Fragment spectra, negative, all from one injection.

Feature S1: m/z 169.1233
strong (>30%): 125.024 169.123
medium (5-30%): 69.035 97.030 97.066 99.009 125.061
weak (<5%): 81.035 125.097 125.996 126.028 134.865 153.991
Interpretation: Composition C10H17O2-; not identified further. Energy setting: 27.5.

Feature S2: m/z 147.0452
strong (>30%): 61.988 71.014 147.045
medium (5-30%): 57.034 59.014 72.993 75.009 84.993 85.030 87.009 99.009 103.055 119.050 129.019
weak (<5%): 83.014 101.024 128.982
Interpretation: Composition C9H7O2-; not identified further. Energy setting: 27.5.

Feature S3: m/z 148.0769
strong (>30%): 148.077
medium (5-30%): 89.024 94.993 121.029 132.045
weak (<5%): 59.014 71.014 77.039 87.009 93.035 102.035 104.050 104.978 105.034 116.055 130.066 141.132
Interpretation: Best ion formula, uncertain: C9H10NO-. Energy setting: 27.5.

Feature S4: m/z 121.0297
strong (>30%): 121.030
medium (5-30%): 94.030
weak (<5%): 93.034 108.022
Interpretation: C7H5O2-; most likely C7H6O2 as [M-H]-. No structure assigned. Energy setting: 27.5.

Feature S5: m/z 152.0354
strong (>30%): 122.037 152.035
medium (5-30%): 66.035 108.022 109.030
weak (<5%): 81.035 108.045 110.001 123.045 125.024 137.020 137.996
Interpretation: Composition C7H6NO3-; not identified further. Energy setting: 27.5.
Peak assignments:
  152.035: C7H6NO3- precursor
  109.030: C6H5O2- (loss of HNCO)
  108.045: C6H6NO- (loss of CO2)
  108.022: C6H4O2-•
  66.035: C4H4N- (loss of C3H2O3)

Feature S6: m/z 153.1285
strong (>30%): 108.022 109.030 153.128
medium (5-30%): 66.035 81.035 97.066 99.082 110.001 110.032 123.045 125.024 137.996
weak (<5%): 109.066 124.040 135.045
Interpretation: C10H17O-; most likely C10H18O as [M-H]-. No structure assigned. Much of the strong signal is not assigned to this ion. Energy setting: 27.5.

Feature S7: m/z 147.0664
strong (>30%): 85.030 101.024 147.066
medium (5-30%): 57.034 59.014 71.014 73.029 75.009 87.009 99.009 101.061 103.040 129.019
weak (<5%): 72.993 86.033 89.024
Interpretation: Best ion formula, uncertain: C6H11O4-. This spectrum alone may not be enough to confirm it. Energy setting: 27.5.
Peak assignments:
  147.066: C6H11O4- precursor
  103.040: C4H7O3- (loss of C2H4O)
  101.061: C5H9O2- (loss of CH2O2)
  101.024: C4H5O3- (loss of C2H6O)
  99.009: C4H3O3- (loss of C2H8O)
  87.009: C3H3O3- (loss of C3H8O)
  85.030: C4H5O2- (loss of C2H6O2)
  75.009: C2H3O3- (loss of C4H8O)
  73.029: C3H5O2- (loss of C3H6O2)
  72.993: C2HO3- (loss of C4H10O)
  71.014: C3H3O2- (loss of C3H8O2)
  59.014: C2H3O2- (loss of C4H8O2)
  57.034: C3H5O- (loss of C3H6O3)

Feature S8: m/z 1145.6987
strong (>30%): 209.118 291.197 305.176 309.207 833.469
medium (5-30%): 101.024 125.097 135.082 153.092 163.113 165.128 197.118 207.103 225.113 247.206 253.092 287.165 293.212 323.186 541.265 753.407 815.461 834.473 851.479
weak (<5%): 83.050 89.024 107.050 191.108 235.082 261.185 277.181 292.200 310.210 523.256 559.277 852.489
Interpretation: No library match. No formula scored well. Small ions: 163.113 C11H15O-, 135.082 C9H11O-, 125.097 C8H13O-, 101.024 C4H5O3-. Energy setting: 27.5.

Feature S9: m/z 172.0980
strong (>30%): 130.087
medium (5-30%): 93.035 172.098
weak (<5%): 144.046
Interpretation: Tentatively N-acetyl-l-leucine, CC(=O)NC(CC(C)C)C(=O)O or a related isomer (C8H15NO3, [M-H]-). Energy setting: 27.5.
Structure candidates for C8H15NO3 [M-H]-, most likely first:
  N-acetyl-l-leucine, CC(=O)NC(CC(C)C)C(=O)O: 0.52
  N-Acetyl-allo-isoleucine, CCC(C)C(NC(C)=O)C(=O)O: 0.19
  something else: 0.29
Peak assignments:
  172.098: C8H14NO3- precursor
  130.087: C6H12NO2- (loss of C2H2O)
  93.035: C6H5O- (loss of C2H9NO2)

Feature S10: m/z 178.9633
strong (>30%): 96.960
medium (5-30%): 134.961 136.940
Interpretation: Reads as inorganic or metal-containing ion. Energy setting: 27.5.

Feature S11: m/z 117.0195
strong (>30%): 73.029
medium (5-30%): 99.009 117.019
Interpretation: Likely Succinic acid, O=C(O)CCC(=O)O (C4H6O4, [M-H]-). Energy setting: 27.5.
Structure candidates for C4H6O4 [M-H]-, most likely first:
  Succinic acid, O=C(O)CCC(=O)O: 0.73
  something else: 0.27
Peak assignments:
  117.019: C4H5O4- precursor
  99.009: C4H3O3- (loss of H2O)
  73.029: C3H5O2- (loss of CO2)

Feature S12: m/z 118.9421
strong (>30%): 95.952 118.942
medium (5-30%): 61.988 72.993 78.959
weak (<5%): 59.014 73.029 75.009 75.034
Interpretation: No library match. No formula scored well. Energy setting: 27.5.

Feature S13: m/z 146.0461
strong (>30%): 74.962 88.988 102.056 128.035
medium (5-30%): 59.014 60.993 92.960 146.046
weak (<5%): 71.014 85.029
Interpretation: Tentatively glutamic acid, NC(CCC(=O)O)C(=O)O or a related isomer (C5H9NO4, [M-H]-). Energy setting: 27.5.
Structure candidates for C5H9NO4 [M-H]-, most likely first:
  glutamic acid, NC(CCC(=O)O)C(=O)O: 0.39
  3-Aminopentanedioic acid, NC(CC(=O)O)CC(=O)O: 0.07
  threo-beta-Methylaspartic acid, CC(C(=O)O)C(N)C(=O)O: 0.07
  something else: 0.47
Peak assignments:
  146.046: C5H8NO4- precursor
  128.035: C5H6NO3- (loss of H2O)
  102.056: C4H8NO2- (loss of CO2)
  88.988: C2HO4- (loss of C3H7N)
  85.029: C4H5O2- (loss of CH3NO2)
  60.993: CHO3- (loss of C4H7NO)
  59.014: C2H3O2- (loss of C3H5NO2)

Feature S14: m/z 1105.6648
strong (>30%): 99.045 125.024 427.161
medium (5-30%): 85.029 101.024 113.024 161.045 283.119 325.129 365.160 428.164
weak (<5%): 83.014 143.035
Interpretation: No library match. No formula scored well. Small ions: 125.024 C6H5O3-, 113.024 C5H5O3-, 101.024 C4H5O3-, 99.045 C5H7O2-, 85.029 C4H5O2-. Energy setting: 27.5.

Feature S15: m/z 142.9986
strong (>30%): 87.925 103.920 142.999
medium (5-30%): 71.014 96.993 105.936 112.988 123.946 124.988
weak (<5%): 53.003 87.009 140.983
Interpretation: Composition C5H3O5-; not identified further. Much of the strong signal is not assigned to this ion. Energy setting: 27.5.

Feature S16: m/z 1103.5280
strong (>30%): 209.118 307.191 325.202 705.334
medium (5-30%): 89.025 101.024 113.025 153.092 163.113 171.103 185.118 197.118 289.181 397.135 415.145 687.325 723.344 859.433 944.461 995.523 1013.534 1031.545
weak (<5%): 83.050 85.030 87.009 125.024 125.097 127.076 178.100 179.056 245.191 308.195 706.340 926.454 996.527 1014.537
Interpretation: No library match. No formula scored well. Small ions: 171.103 C9H15O3-, 113.025 C5H5O3-, 101.024 C4H5O3-, 89.025 C3H5O3-. Energy setting: 27.5.

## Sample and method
Organism listed for the study: Begonia cucullata
MS platform: Q Exactive
Dataset: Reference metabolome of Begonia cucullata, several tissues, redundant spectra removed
